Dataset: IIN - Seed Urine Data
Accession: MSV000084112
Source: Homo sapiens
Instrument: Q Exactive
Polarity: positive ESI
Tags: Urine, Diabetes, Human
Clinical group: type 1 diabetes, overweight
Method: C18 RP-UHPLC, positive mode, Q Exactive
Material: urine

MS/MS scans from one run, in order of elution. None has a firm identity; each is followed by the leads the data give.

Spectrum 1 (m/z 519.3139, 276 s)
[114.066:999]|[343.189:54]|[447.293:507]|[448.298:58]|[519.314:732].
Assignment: The ion is C24H48NaO10+. This ion alone may not settle the call.

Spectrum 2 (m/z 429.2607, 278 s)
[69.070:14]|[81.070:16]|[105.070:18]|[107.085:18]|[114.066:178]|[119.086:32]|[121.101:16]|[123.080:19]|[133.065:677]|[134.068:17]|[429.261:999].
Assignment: Fragments with one fitting formula: 114.066 C4H8N3O+. Candidate ion formulas, none certain: C22H33N6O3+ 0.15.

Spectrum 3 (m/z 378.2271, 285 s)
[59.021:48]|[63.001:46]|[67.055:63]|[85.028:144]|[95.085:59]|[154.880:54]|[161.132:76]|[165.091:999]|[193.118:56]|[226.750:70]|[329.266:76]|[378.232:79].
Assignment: Tentative composition C21H32NO5+.
Fragment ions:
  165.091 C10H13O2+
  161.132 C12H17+
  95.085 C7H11+
  85.028 C4H5O2+
  67.055 C5H7+

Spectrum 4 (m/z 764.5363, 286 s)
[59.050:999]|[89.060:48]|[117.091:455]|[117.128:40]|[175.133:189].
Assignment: Fragments with one fitting formula: 117.091 C6H13O2+, 59.050 C3H7O+.

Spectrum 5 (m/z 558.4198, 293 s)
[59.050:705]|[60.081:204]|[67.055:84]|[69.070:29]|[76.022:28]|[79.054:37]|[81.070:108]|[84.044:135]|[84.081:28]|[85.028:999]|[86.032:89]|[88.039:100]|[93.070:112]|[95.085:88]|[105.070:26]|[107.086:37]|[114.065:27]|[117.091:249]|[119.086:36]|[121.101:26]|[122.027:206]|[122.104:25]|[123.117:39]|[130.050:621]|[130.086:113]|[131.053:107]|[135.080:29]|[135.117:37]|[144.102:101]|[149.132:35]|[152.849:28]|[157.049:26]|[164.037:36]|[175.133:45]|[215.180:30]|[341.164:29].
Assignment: The ion is C27H60NO10+. A better scan would help confirm this.
Fragment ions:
  175.133 C9H19O3+
  117.091 C6H13O2+
  95.085 C7H11+
  93.070 C7H9+
  85.028 C4H5O2+
  81.070 C6H9+
  67.055 C5H7+
  59.050 C3H7O+

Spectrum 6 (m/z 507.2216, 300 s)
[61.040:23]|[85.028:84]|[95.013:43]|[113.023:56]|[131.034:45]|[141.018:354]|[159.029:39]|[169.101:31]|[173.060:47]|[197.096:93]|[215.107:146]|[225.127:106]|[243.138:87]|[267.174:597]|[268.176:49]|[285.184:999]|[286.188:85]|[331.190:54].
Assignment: Ion C26H35O10+, likely [M+H]+ of C26H34O10; structure open.
Fragment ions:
  331.190 C20H27O4+
  285.184 C19H25O2+
  267.174 C19H23O+
  243.138 C16H19O2+
  225.127 C16H17O+
  215.107 C14H15O2+
  197.096 C14H13O+
  173.060 C11H9O2+
  141.018 C6H5O4+
  131.034 C5H7O4+
  113.023 C5H5O3+
  95.013 C5H3O2+
  85.028 C4H5O2+

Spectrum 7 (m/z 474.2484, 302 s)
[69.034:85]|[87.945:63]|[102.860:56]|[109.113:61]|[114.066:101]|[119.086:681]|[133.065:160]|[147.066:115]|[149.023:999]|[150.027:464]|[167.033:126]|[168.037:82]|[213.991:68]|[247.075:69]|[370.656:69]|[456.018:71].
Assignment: Fragments with one fitting formula: 119.086 C9H11+, 114.066 C4H8N3O+, 69.034 C4H5O+.

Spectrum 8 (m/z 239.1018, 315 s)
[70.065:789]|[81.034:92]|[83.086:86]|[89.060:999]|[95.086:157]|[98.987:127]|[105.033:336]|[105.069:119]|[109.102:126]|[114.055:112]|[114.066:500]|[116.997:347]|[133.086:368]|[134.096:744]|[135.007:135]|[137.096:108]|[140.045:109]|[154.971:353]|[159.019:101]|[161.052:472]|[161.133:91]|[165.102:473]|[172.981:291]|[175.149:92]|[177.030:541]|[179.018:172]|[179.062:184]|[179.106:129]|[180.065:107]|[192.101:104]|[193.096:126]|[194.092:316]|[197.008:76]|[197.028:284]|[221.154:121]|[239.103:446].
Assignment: Mass differences fit CH2O2 to 193.096, C2H2O3 to 165.102. Fragments with one fitting formula: 165.102 C9H13N2O+, 137.096 C9H13O+, 134.096 C9H12N+, 133.086 C6H13O3+, 114.066 C4H8N3O+, 114.055 C5H8NO2+, 109.102 C8H13+, 105.069 C8H9+, 95.086 C7H11+, 89.060 C4H9O2+, 83.086 C6H11+, 81.034 C5H5O+, 70.065 C4H8N+. Possible markers: 133.086 (polyethylene glycol unit), 89.060 (polyethylene glycol unit), 70.065 (proline immonium). Candidate ion formulas, none certain: C11H15N2O4+ 0.43.

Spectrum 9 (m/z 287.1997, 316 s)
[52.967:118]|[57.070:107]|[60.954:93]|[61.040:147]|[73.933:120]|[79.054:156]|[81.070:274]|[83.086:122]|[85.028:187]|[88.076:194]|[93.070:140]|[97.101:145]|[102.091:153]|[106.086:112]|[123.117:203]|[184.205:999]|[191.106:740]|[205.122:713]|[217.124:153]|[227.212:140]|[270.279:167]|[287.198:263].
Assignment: Tentative composition C19H27O2+. A better scan would help confirm this.
Fragment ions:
  287.198 C19H27O2+ precursor
  205.122 C13H17O2+ loss of C6H10
  191.106 C12H15O2+ loss of C7H12
  123.117 C9H15+
  97.101 C7H13+
  93.070 C7H9+
  85.028 C4H5O2+
  83.086 C6H11+
  81.070 C6H9+
  79.054 C6H7+
  57.070 C4H9+
Chance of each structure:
  11beta,17beta-dihydroxyandrost-4-ene-3-one, CC12CCC(=O)C=C1CCC1C2C(O)CC2(C)C(O)CCC12 as [M+H-H2O]+: 14%
  6-Dehydrotestosterone, CC12CCC(=O)C=C1C=CC1C2CCC2(C)C(O)CCC12 as [M+H]+: 4%
  4-Androstene-3,17-dione, CC12CCC3C(CCC4=CC(=O)CCC43C)C1CCC2=O as [M+H]+: 3%
  not listed: 79%

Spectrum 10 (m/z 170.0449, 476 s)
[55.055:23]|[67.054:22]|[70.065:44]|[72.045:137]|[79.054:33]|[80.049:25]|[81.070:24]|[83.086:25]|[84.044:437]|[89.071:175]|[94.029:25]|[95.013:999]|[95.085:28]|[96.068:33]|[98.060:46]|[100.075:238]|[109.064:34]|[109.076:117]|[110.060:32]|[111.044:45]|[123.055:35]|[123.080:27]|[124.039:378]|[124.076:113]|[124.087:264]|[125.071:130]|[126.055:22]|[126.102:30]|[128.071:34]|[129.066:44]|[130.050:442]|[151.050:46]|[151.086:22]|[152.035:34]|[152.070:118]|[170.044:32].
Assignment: [M+H]+ of C7H7NO4; probably N-(2-furoyl)glycine, O=C(O)CNC(=O)c1ccco1 or a near isomer.
Fragment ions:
  170.044 C7H8NO4+ precursor
  124.039 C6H6NO2+ loss of CH2O2
  111.044 C6H7O2+ loss of CHNO2
  98.060 C5H8NO+ loss of C2O3
  95.013 C5H3O2+ loss of C2H5NO2
  84.044 C4H6NO+ loss of C3H2O3
  72.045 C3H6NO+ loss of C4H2O3
  70.065 C4H8N+ loss of C3O4
Chance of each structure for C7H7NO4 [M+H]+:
  N-(2-furoyl)glycine, O=C(O)CNC(=O)c1ccco1: 49%
  not listed: 51%
